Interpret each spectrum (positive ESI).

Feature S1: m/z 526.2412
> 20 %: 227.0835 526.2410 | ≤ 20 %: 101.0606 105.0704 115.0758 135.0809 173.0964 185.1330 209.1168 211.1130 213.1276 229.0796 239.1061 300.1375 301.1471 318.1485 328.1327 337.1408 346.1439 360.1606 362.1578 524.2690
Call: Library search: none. No confident formula. Small ions: 135.0809 C9H11O+, 115.0758 C6H11O2+, 105.0704 C8H9+, 101.0606 C5H9O2+. tR 713 s.

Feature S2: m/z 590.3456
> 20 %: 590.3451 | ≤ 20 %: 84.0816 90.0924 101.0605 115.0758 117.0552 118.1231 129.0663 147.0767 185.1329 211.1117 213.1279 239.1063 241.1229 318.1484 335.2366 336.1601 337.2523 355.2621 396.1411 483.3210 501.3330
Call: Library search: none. No confident formula. Small ions: 147.0767 C5H11N2O3+, 129.0663 C5H9N2O2+, 118.1231 C6H16NO+, 117.0552 C5H9O3+, 115.0758 C6H11O2+, 101.0605 C5H9O2+, 90.0924 C4H12NO+, 84.0816 C5H10N+. tR 713 s.

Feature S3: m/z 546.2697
> 20 %: 117.0551 [C5H9O3+] | ≤ 20 %: 74.0975 [C4H12N+] 86.0608 [C4H8NO+] 100.1128 [C6H14N+] 101.0605 [C5H9O2+] 115.0758 [C6H11O2+] 135.0809 [C9H11O+] 157.1013 [C12H13+] 159.1171 [C12H15+] 173.0964 [C12H13O+] 180.0659 [C9H10NO3+] 185.1333 [C14H17+] 196.0609 [C9H10NO4+] 211.1119 [C15H15O+] 213.1278 [C15H17O+] 239.1066 [C16H15O2+] 241.1224 [C16H17O2+] 318.1492 325.2526 [C23H33O+] 336.1603 [C21H22NO3+] 337.2518 412.2855 [C26H38NO3+]
Call: Ion formula probably C29H40NO9+. Confidence 0.59. tR 713 s.

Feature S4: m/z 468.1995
> 20 %: 154.0476 [C5H9NNaO3+] 337.1410 [C19H22NaO4+] 338.1441 355.2632 | ≤ 20 %: 101.0604 [C5H9O2+] 211.1119 [C15H15O+] 213.1279 [C15H17O+] 293.1525 [C18H22NaO2+] 311.1618 [C18H24NaO3+] 318.1489 335.1246 336.1223 [C18H19NNaO4+] 336.1639 356.2663 408.1747 468.1966 [precursor]
Call: Likely formula C24H31NO7 ([M+Na]+, ion C24H31NNaO7+). Confidence 0.85. tR 714 s.

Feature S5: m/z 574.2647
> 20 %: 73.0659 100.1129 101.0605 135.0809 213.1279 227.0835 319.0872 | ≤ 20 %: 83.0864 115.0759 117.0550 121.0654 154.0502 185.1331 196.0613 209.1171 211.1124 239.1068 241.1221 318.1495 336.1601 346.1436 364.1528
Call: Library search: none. No confident formula. Small ions: 154.0502 C7H8NO3+, 135.0809 C9H11O+, 121.0654 C8H9O+, 117.0550 C5H9O3+, 115.0759 C6H11O2+, 101.0605 C5H9O2+, 100.1129 C6H14N+, 83.0864 C6H11+. tR 714 s.

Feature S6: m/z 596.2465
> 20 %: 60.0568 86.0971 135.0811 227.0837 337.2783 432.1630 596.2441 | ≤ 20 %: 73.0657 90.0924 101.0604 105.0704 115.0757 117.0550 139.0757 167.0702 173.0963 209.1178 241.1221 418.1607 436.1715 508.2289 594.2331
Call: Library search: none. Formula candidates: C30H39NNaO10+ (score 0.10, explains 96%). Small ions: 135.0811 C9H11O+, 117.0550 C5H9O3+, 115.0757 C6H11O2+, 105.0704 C8H9+, 101.0604 C5H9O2+, 86.0971 C5H12N+, 73.0657 C4H9O+. tR 714 s.

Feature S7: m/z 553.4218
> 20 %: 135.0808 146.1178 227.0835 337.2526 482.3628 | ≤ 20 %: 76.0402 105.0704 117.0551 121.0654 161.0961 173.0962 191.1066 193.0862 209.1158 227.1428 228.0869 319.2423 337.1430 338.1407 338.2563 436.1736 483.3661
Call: Likely formula C31H53NO6 ([M+NH4]+, ion C31H57N2O6+). tR 715 s.

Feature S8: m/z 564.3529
> 20 %: 117.0551 [C5H9O3+] 402.1890 | ≤ 20 %: 89.0606 90.0922 [C4H12NO+] 100.1129 [C6H14N+] 115.0758 [C6H11O2+] 118.0585 135.0810 [C9H11O+] 173.0961 [C12H13O+] 209.1157 213.1274 [C15H17O+] 279.1955 [C17H27O3+] 319.2422 337.2524 [C24H33O+] 353.2475 [C24H33O2+] 371.2576 403.1921 412.2846 [C26H38NO3+] 436.1752
Call: Likely formula C31H49NO8 ([M+H]+, ion C31H50NO8+). Class: Steroids and steroid derivatives. A better scan would help confirm this. Confidence 0.80. tR 716 s.

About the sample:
Species: Fusarium fujikuroi
Instrument: Q Exactive
Medium: low-nitrogen ICI medium (6 mM NH4NO3)
Material: culture extract
Treatment: conditioned medium of R. solanacearum ΔrmyA mutant (no ralsolamycin)
Study: Fusarium
Tags: Co-Culture 10% ICI 100% ICI
